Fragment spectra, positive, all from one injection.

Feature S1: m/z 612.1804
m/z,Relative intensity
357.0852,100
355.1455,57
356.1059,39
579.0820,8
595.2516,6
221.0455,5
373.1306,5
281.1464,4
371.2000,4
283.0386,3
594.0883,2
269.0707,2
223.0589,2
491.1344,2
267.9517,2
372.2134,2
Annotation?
Likely siloxane background ion. This scan alone may not settle the call. RT = 0.1 min

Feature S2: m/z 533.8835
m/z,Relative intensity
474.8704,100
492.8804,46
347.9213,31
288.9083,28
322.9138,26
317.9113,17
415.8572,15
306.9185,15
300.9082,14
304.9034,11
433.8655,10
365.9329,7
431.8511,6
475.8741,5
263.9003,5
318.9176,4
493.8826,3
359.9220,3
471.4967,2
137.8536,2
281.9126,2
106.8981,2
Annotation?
Likely inorganic or metal-containing ion. RT = 0.2 min

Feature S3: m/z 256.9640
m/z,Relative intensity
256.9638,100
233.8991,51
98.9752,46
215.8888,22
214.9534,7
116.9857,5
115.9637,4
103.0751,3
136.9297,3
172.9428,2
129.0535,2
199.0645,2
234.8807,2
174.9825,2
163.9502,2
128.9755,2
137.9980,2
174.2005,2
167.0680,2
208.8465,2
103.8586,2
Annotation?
Likely inorganic or metal-containing ion. RT = 0.2 min

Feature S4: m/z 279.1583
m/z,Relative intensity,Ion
279.1563,100,precursor
149.0228,74,C8H5O3+
95.0854,28,C7H11+
109.1011,26,C8H13+
123.0800,20,C8H11O+
123.1155,20,
107.0850,18,C8H11+
261.1466,18,C16H21O3+
109.0647,17,C7H9O+
121.1005,17,C9H13+
261.2217,16,
203.1413,15,
261.1835,15,
97.0649,15,C6H9O+
191.1058,15,C12H15O2+
177.1274,15,C12H17O+
219.1335,14,
153.0904,12,C9H13O2+
144.8719,12,
201.0452,12,
151.1123,12,C10H15O+
211.9839,11,
What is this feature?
Likely formula C16H22O4 ([M+H]+, ion C16H23O4+). Class: Benzene and substituted derivatives. RT = 0.4 min

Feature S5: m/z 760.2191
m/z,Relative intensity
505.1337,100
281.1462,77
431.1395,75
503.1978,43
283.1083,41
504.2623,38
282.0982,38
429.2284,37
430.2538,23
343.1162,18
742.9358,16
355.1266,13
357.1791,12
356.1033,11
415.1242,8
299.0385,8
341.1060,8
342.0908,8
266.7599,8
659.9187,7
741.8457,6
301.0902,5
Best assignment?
Likely siloxane background ion. This scan alone may not settle the call. RT = 0.5 min

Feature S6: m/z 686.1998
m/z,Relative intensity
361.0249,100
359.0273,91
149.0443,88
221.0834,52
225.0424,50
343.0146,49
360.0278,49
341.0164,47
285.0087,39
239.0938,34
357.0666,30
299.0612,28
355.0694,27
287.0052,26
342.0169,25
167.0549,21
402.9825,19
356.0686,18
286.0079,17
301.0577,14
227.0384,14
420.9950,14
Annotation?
Likely siloxane background ion. RT = 2.5 min

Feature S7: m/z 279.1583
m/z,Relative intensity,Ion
149.0229,100,C8H5O3+
104.0525,36,
109.1007,32,C8H13+
261.1460,29,
243.1369,28,C16H19O2+
233.1522,27,C15H21O2+
233.1144,26,
137.0955,24,C9H13O+
95.0852,23,C7H11+
123.0808,21,C8H11O+
123.1168,21,C9H15+
135.1165,19,C10H15+
121.1014,18,C9H13+
163.1126,17,
219.0979,17,
177.1269,17,C12H17O+
243.2108,16,
261.1093,16,
109.0644,15,C7H9O+
151.1117,14,C10H15O+
189.2223,14,
149.0948,14,C10H13O+
Best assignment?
Likely formula C16H22O4 ([M+H]+, ion C16H23O4+). Class: Benzene and substituted derivatives. RT = 2.6 min.
Possible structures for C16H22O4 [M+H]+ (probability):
Dibutyl phthalate, CCCCOC(=O)c1ccccc1C(=O)OCCCC, p=0.07
Diisobutyl phthalate, CC(C)COC(=O)c1ccccc1C(=O)OCC(C)C, p=0.03
not listed, p=0.90

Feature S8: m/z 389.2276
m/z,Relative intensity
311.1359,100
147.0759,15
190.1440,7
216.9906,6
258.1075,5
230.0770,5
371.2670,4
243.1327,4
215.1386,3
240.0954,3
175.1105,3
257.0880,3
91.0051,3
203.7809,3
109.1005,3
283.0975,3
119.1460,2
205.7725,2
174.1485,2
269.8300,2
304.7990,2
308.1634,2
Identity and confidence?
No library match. Ranked ion formulas (unconfirmed): C18H33N2O7+ 0.09. Fragments with one fitting formula: 147.0759 C5H11N2O3+. RT = 2.7 min

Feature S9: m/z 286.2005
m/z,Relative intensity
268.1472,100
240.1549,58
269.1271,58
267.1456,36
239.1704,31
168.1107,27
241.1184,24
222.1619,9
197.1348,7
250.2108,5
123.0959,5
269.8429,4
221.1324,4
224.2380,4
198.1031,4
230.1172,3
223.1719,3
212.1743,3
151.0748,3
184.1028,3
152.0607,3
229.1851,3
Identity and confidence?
Best ion formula, uncertain: C15H28NO4+. This scan alone may not settle the call. Some main peaks are unassigned, so the spectrum may be mixed. RT = 2.8 min

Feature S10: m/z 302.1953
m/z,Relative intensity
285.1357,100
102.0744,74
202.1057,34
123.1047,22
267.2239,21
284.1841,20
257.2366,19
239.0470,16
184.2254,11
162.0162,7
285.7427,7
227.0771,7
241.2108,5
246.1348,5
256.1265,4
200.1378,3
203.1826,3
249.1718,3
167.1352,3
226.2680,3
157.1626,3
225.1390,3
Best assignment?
Ion formula C15H28NO5+; adduct and structure open. This scan alone may not settle the call. Some main peaks are unassigned, so the spectrum may be mixed. RT = 2.8 min

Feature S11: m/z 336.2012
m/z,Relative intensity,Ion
318.2059,100,
222.1479,84,C13H20NO2+
204.1371,79,C13H18NO+
97.0644,61,C6H9O+
164.1059,55,C10H14NO+
123.0799,50,C8H11O+
318.2386,50,
101.0595,46,C5H9O2+
162.1270,43,C11H16N+
218.1526,41,C14H20NO+
131.0695,39,C6H11O3+
99.0437,39,C5H7O2+
115.0748,35,C6H11O2+
138.0911,32,C8H12NO+
169.0847,31,C9H13O3+
161.1190,27,C11H15N+•
121.0882,24,C8H11N+•
109.0644,20,C7H9O+
152.0703,18,C8H10NO2+
95.0851,18,C7H11+
125.0595,18,C7H9O2+
300.1939,17,
What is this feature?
Best ion formula, uncertain: C15H30NO7+. Another ion of the same compound would help confirm this. RT = 3.1 min

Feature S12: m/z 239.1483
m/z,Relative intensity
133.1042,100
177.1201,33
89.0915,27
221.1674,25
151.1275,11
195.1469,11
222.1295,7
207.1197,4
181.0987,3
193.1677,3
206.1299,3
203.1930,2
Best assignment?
Best ion formula, uncertain: C10H23O6+. This scan alone may not settle the call. Some main peaks are unassigned, so the spectrum may be mixed. RT = 3.1 min

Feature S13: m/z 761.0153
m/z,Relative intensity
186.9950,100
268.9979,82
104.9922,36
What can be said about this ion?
Likely salt cluster ion: C18H27O18Na10+. RT = 3.2 min

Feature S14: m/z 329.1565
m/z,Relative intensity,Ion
329.1557,100,precursor
255.1193,85,C11H20NaO5+
197.0777,73,C8H14NaO4+
183.0621,56,C7H12NaO4+
137.0568,40,C6H10NaO2+
123.0413,37,C5H8NaO2+
164.9199,28,
181.0829,22,C8H14NaO3+
195.0985,10,C9H16NaO3+
138.0646,9,
125.0207,9,C4H6NaO3+
165.0518,6,C7H10NaO3+
239.0879,6,C10H16NaO5+
95.0466,4,C4H8NaO+
225.0724,3,
136.0491,3,
237.1089,3,
299.1093,2,
104.9921,2,
121.0621,2,
247.0926,2,
Best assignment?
Likely formula C14H26O7 ([M+Na]+, ion C14H26NaO7+). This scan alone may not settle the call. RT = 3.2 min

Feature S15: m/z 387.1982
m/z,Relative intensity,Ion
387.1983,100,precursor
255.1197,52,C11H20NaO5+
183.0624,35,C7H12NaO4+
195.0987,34,C9H16NaO3+
181.0832,30,C8H14NaO3+
313.1615,21,C14H26NaO6+
123.0415,13,C5H8NaO2+
171.1488,8,
197.0781,8,C8H14NaO4+
137.0569,6,C6H10NaO2+
138.0648,6,
128.9532,5,
253.1408,5,C12H22NaO4+
179.1038,3,C9H16NaO2+
125.0208,3,C4H6NaO3+
165.0518,2,C7H10NaO3+
95.0465,2,C4H8NaO+
239.1251,2,
357.1510,2,
139.0726,2,
297.1302,2,
152.0805,1,
What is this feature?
Likely formula C17H32O8 ([M+Na]+, ion C17H32NaO8+). RT = 3.3 min

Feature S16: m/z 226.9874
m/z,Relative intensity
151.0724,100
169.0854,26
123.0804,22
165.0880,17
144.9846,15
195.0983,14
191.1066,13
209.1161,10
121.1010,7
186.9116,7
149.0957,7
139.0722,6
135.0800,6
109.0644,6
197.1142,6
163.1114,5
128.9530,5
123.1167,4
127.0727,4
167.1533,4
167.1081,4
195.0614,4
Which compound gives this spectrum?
Likely salt cluster ion: C4H7O5Na4+. This scan alone may not settle the call. RT = 3.3 min

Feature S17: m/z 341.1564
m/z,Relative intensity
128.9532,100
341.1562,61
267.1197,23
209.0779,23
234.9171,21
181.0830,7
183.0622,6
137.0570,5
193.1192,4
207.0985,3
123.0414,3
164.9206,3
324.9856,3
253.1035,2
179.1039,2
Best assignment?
Best ion formula, uncertain: C15H26NaO7+. The call may need more than this one scan. Some main peaks are unassigned, so the spectrum may be mixed. RT = 3.3 min

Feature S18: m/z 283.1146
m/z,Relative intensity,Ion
283.1128,100,precursor
209.0778,93,C9H14NaO4+
133.0855,44,C6H13O3+
265.1039,13,C12H18NaO5+
123.1166,10,C9H15+
225.0728,9,C9H14NaO5+
123.0413,9,C5H8NaO2+
109.1006,8,C8H13+
195.0975,7,
139.0723,7,C6H12NaO2+
177.1114,5,C8H17O4+
95.0853,5,C7H11+
123.0796,5,C8H11O+
192.0758,4,
177.0879,4,C9H14NaO2+
140.1432,4,
223.1672,4,
97.0650,3,
90.9429,3,
151.0731,3,
256.8136,3,
206.9392,3,
What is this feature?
Likely formula C12H20O6 ([M+Na]+, ion C12H20NaO6+). RT = 3.3 min.
Possible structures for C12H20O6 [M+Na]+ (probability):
1,2,3-tripropanoylglycerol, CCC(=O)OCC(COC(=O)CC)OC(=O)CC, p=0.04
CC1(C)OCC(C2OC3OC(C)(C)OC3C2O)O1, p=0.04
CC1(C)OCC(C2OC(O)C3OC(C)(C)OC32)O1, p=0.03
not listed, p=0.89

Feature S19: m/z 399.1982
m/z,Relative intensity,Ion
399.1984,100,precursor
325.1613,53,C15H26NaO6+
267.1195,49,C12H20NaO5+
195.0984,35,C9H16NaO3+
128.9530,25,
111.0436,21,C6H7O2+
129.0544,16,C6H9O3+
181.0834,15,C8H14NaO3+
255.1200,15,C11H20NaO5+
137.0569,14,C6H10NaO2+
207.0986,14,C10H16NaO3+
251.1612,14,C13H24NaO3+
193.0834,14,C9H14NaO3+
133.0854,12,C6H13O3+
123.0414,11,C5H8NaO2+
183.0623,9,C7H12NaO4+
340.8770,8,
209.0778,8,C9H14NaO4+
101.0596,7,C5H9O2+
234.9162,6,
311.1463,6,C14H24NaO6+
179.1041,5,C9H16NaO2+
What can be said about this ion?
Best ion formula, uncertain: C18H32NaO8+. RT = 3.4 min

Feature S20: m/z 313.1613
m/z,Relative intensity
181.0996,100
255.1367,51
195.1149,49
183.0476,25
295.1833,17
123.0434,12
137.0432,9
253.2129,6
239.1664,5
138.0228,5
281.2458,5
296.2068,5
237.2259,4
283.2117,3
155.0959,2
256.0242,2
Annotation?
Best ion formula, uncertain: C14H26NaO6+. This scan alone may not settle the call. RT = 3.9 min

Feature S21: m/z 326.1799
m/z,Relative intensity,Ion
133.0855,100,C6H13O3+
326.1805,67,precursor
221.1013,43,C9H17O6+
309.1537,39,C13H25O8+
133.0493,18,C5H9O4+
177.1116,15,C8H17O4+
221.1378,12,C10H21O5+
177.0753,7,C7H13O5+
What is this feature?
Tentatively 1,3,6,9,12,15,18-heptaoxacycloicosan-2-one, O=C1OCCOCCOCCOCCOCCOCCO1 (C13H24O8, [M+NH4]+). RT = 4.0 min.
Possible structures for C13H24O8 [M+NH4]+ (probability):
1,3,6,9,12,15,18-heptaoxacycloicosan-2-one, O=C1OCCOCCOCCOCCOCCOCCO1, p=0.70
1,4,7,10,13,16-hexaoxacyclooctadecane-2-carboxylic acid, O=C(O)C1COCCOCCOCCOCCOCCO1, p=0.05
not listed, p=0.25

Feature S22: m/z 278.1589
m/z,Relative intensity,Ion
192.1586,100,C9H22NO3+
129.0905,97,C7H13O2+
174.1484,34,C9H20NO2+
260.1623,20,
263.0295,15,
130.0856,14,C6H12NO2+
246.0848,14,
128.1063,9,C7H14NO+
261.1974,9,
164.1068,9,C10H14NO+
260.1252,8,
218.1278,7,
196.0969,7,C10H14NO3+
172.0680,6,
232.1666,5,
123.0809,5,C8H11O+
166.0837,5,
97.0648,4,C6H9O+
206.9399,4,
190.2285,4,
126.0053,4,
Identity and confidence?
Best ion formula, uncertain: C12H24NO6+. Another ion of the same compound would help confirm this. RT = 4.0 min

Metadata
Organism or sample type: Homo sapiens
Acquired on: LTQ Orbitrap Velos
Study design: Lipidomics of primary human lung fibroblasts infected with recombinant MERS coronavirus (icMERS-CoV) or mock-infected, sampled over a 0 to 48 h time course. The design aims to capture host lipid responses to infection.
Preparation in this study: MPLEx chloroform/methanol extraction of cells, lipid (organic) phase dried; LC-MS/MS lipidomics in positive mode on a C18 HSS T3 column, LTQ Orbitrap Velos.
Time: 24 h
Method: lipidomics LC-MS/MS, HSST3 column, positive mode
Treatment: mock infection (control)
Material: primary lung fibroblasts
Study: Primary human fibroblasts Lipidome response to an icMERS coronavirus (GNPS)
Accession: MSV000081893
